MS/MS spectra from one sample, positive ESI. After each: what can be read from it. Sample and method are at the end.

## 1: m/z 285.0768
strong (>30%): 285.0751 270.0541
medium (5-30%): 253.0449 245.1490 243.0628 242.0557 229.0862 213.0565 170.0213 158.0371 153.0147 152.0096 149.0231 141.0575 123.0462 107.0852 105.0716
The ion is C16H13O5+. Retention 5.4 min.

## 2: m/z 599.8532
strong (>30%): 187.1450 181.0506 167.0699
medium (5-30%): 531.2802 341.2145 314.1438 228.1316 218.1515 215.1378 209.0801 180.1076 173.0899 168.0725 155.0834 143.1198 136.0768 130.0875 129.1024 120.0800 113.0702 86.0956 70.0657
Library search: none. No formula scored well. Small ions: 129.1024 C6H13N2O+, 70.0657 C4H8N+. Retention 3.6 min.

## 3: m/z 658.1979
strong (>30%): 181.0498 [C9H9O4+]
medium (5-30%): 483.1110 209.0815 [C11H13O4+] 201.1198 182.0520 167.0698 [C9H11O3+] 159.0941
weak (<5%): 518.2175 465.0976 362.1757 321.1428 215.1384 211.1434 203.0350 199.1067 197.1304 187.1070 183.1463 153.0542 151.0401 142.0259 86.0949
Tentative composition C28H36NO17+. Retention 3.7 min.

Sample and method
Source: Acinonyx jubatus
Instrument: maXis
Study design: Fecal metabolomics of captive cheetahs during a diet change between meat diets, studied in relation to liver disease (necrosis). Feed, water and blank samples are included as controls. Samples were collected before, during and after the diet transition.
Material: feces
Health: healthy
Treatment: original diet (Special Beef)
Method: C18 positive ESI maXis
Project: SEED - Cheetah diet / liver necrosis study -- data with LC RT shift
